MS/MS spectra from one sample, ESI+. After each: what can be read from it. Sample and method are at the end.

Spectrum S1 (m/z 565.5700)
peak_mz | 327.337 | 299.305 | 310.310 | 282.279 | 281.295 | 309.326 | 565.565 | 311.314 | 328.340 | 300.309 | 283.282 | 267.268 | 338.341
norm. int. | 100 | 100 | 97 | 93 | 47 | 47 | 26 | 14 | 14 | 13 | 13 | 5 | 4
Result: Tentatively N-[2-(hexadecanoylamino)ethyl]octadecanamide, CCCCCCCCCCCCCCCCCC(=O)NCCNC(=O)CCCCCCCCCCCCCCC or a related isomer (C36H72N2O2, [M+H]+). Likely class: Fatty Acyls. Confidence 0.52. Elutes at 61.0 min.
Structure candidates for C36H72N2O2 [M+H]+, most likely first: N-[2-(hexadecanoylamino)ethyl]octadecanamide, CCCCCCCCCCCCCCCCCC(=O)NCCNC(=O)CCCCCCCCCCCCCCC: 42%; none of these: 58%
Annotated peaks: 565.565 C36H73N2O2+ precursor; 338.341 C22H44NO+; 327.337 C20H43N2O+; 310.310 C20H40NO+; 309.326 C20H41N2+; 299.305 C18H39N2O+; 282.279 C18H36NO+; 281.295 C18H37N2+; 267.268 C18H35O+

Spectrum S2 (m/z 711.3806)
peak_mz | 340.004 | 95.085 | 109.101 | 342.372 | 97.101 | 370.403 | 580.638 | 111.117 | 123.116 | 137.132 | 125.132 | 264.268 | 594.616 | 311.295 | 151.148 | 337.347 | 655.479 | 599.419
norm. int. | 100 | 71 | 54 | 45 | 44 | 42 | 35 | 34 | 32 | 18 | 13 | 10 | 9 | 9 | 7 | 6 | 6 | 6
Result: Fragments with one fitting formula: 151.148 C11H19+, 137.132 C10H17+, 125.132 C9H17+, 123.116 C9H15+, 111.117 C8H15+, 109.101 C8H13+, 97.101 C7H13+, 95.085 C7H11+. Elutes at 61.7 min.

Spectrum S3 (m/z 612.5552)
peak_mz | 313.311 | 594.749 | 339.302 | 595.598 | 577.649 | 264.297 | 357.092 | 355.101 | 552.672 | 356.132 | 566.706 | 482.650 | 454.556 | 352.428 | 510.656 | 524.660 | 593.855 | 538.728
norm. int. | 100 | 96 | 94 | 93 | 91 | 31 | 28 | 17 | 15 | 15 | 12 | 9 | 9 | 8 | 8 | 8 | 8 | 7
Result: Best ion formula, uncertain: C37H74NO5+. Elutes at 61.9 min.

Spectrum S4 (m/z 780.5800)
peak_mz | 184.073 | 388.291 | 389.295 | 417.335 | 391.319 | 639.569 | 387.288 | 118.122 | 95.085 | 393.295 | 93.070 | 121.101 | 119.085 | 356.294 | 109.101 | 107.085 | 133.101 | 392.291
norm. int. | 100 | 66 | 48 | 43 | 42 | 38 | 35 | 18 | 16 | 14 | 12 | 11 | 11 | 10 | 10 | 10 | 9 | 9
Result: Fragments with one fitting formula: 133.101 C10H13+, 121.101 C9H13+, 119.085 C9H11+, 118.122 C6H16NO+, 109.101 C8H13+, 107.085 C8H11+, 95.085 C7H11+, 93.070 C7H9+. Elutes at 60.7 min.

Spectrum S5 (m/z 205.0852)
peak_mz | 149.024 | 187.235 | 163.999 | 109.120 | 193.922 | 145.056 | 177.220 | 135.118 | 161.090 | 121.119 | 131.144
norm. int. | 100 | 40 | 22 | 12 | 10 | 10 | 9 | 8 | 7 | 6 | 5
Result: Best ion formula, uncertain: C12H13O3+. Confidence 0.89. Elutes at 61.1 min.
Annotated peaks: 149.024 C8H5O3+

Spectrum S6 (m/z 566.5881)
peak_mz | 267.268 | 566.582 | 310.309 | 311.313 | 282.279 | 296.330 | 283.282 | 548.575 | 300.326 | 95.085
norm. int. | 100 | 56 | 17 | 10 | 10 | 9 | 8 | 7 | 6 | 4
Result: Ranked ion formulas (unconfirmed): C37H76NO2+, score 0.83. Top candidate: [M+H]+ of C37H75NO2. Under C37H76NO2+: assigned ions: 548.575 C37H74NO+, 310.309 C20H40NO+, 300.326 C19H42NO+, 296.330 C20H42N+, 282.279 C18H36NO+, 267.268 C18H35O+, 95.085 C7H11+. Elutes at 62.0 min.

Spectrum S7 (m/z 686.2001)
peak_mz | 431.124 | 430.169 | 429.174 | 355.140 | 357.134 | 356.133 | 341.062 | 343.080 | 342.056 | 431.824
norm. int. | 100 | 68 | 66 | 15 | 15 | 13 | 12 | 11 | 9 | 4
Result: Reads as siloxane background ion. A better scan would help confirm this. Confidence 0.93. Elutes at 61.5 min.

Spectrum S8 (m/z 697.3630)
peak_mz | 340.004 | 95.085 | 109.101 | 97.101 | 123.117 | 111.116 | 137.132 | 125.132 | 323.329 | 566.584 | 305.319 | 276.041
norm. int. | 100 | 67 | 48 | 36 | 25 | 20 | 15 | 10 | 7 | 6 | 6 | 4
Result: Fragments with one fitting formula: 137.132 C10H17+, 125.132 C9H17+, 123.117 C9H15+, 111.116 C8H15+, 109.101 C8H13+, 97.101 C7H13+, 95.085 C7H11+. Elutes at 60.2 min.

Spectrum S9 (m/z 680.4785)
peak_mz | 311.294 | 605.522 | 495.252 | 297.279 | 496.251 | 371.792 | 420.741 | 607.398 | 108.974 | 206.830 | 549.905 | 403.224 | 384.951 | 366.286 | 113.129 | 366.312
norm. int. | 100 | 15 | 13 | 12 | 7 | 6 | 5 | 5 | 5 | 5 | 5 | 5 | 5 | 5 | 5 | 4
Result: Best ion formula, uncertain: C42H67NO4P+. Another ion of the same compound would help confirm this. Elutes at 60.6 min.

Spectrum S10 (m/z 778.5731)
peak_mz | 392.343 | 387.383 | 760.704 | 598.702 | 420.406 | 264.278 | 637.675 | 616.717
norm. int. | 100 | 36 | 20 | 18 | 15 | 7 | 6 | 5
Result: Composition C45H81NO7P+; not identified further. Likely class: Glycerophospholipids. A better scan would help confirm this. Confidence 0.98. Elutes at 60.9 min.
Annotated peaks: 387.383 C24H51O3+

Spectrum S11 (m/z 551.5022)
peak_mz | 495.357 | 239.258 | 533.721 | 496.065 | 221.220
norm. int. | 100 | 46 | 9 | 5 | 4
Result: Composition C35H67O4+; not identified further. A better scan would help confirm this. Elutes at 61.7 min.

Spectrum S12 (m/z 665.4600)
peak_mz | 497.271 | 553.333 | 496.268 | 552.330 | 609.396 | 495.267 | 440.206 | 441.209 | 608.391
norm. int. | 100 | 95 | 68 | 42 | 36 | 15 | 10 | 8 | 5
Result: Best ion formula, uncertain: C42H64O4P+. The selected precursor is its M+2 isotope peak. Elutes at 60.6 min.

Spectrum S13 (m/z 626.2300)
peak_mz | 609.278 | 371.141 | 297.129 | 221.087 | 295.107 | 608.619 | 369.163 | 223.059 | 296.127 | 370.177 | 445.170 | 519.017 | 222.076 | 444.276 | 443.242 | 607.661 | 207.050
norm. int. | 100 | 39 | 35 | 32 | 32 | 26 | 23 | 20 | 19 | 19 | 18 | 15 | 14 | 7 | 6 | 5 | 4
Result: Reads as siloxane background ion. A better scan would help confirm this. Confidence 0.93. Elutes at 62.1 min.

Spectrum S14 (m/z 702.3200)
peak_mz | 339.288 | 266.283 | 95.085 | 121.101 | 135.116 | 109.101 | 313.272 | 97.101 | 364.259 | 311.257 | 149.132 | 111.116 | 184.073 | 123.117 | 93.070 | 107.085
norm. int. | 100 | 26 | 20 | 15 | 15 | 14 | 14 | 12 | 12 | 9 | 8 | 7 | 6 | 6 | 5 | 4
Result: Fragments with one fitting formula: 149.132 C11H17+, 135.116 C10H15+, 123.117 C9H15+, 121.101 C9H13+, 111.116 C8H15+, 109.101 C8H13+, 97.101 C7H13+, 95.085 C7H11+. Elutes at 60.5 min.

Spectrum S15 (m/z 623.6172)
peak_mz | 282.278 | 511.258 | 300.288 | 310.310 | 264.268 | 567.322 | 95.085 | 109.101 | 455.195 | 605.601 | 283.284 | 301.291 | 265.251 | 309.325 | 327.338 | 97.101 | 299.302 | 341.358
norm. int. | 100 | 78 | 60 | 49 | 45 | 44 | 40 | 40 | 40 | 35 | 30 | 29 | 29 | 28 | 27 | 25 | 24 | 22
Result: Reads as inorganic or metal-containing ion. A better scan would help confirm this. Confidence 0.78. Elutes at 61.1 min.

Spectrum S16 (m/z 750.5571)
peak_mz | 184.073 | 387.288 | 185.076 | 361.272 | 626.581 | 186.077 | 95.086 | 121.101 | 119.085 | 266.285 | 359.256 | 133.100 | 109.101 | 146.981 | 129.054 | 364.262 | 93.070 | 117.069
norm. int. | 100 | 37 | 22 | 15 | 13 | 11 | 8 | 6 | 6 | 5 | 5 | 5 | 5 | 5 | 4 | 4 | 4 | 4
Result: Fragments with one fitting formula: 121.101 C9H13+, 119.085 C9H11+, 95.086 C7H11+. Elutes at 61.6 min.

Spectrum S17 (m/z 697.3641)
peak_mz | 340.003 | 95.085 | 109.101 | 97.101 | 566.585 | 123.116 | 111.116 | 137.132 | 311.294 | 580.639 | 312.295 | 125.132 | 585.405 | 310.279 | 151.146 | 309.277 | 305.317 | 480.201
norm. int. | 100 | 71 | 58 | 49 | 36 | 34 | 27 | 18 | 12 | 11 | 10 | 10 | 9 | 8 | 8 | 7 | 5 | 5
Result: Fragments with one fitting formula: 137.132 C10H17+, 125.132 C9H17+, 123.116 C9H15+, 111.116 C8H15+, 109.101 C8H13+, 97.101 C7H13+, 95.085 C7H11+. Elutes at 61.3 min.

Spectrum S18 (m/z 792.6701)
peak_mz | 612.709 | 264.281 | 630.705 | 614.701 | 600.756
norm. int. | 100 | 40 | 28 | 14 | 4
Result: Composition C48H90NO7+; not identified further. A better scan would help confirm this. Some main peaks are unassigned, so the spectrum may be mixed. Elutes at 62.0 min.

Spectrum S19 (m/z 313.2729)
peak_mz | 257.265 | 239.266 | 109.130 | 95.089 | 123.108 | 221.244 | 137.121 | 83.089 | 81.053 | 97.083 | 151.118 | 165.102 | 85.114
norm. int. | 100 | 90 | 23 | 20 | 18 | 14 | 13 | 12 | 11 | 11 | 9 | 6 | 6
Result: Composition C19H37O3+; not identified further. A better scan would help confirm this. Elutes at 61.8 min.

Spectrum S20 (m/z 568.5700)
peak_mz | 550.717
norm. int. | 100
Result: Reads as inorganic or metal-containing ion. A better scan would help confirm this. Confidence 0.71. Elutes at 60.9 min.

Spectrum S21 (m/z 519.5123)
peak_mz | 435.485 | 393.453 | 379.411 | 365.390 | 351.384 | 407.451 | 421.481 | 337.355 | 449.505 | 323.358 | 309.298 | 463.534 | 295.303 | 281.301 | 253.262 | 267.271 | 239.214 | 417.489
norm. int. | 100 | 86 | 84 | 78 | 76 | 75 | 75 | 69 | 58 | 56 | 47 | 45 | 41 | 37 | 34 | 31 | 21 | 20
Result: Best ion formula, uncertain: C35H67O2+. A better scan would help confirm this. Some main peaks are unassigned, so the spectrum may be mixed. Elutes at 61.2 min.

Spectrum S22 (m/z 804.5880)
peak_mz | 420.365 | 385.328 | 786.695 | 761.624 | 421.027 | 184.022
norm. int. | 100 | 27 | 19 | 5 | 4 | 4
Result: Composition C47H83NO7P+; not identified further. A better scan would help confirm this. Elutes at 61.7 min.

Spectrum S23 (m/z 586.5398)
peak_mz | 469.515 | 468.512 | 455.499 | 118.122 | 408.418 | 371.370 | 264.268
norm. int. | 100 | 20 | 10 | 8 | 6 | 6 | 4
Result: Best ion formula, uncertain: C35H72NO5+. A better scan would help confirm this. Elutes at 61.6 min.

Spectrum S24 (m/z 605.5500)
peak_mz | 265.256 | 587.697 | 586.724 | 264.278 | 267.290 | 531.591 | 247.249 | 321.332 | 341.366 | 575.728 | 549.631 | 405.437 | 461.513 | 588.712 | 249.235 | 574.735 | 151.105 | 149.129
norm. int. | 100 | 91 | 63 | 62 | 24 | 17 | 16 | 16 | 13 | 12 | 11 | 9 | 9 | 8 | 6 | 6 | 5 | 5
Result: Best ion formula, uncertain: C39H73O4+. Elutes at 61.0 min.

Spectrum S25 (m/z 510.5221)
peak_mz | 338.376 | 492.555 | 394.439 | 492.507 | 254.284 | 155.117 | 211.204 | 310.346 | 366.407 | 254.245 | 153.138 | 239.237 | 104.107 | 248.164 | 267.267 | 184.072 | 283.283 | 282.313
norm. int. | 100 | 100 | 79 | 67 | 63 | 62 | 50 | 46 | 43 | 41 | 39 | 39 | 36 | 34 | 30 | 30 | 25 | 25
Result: Ion C33H68NO2+, likely [M+H]+ of C33H67NO2; structure open. Confidence 0.75. Elutes at 60.5 min.
Annotated peaks: 394.439 C27H56N+; 366.407 C25H52N+; 338.376 C23H48N+; 310.346 C21H44N+; 282.313 C19H40N+; 267.267 C18H35O+; 254.284 C17H36N+; 254.245 C16H32NO+; 239.237 C16H31O+; 211.204 C14H27O+; 104.107 C5H14NO+

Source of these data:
Sample origin: Homo sapiens
Mass spectrometer: LTQ Orbitrap Velos
Study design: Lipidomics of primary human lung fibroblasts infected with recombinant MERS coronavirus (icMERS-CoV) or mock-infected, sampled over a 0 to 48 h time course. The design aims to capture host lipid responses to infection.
Treatment: mock infection (control)
Material: primary lung fibroblasts
Time: 12 h
Method: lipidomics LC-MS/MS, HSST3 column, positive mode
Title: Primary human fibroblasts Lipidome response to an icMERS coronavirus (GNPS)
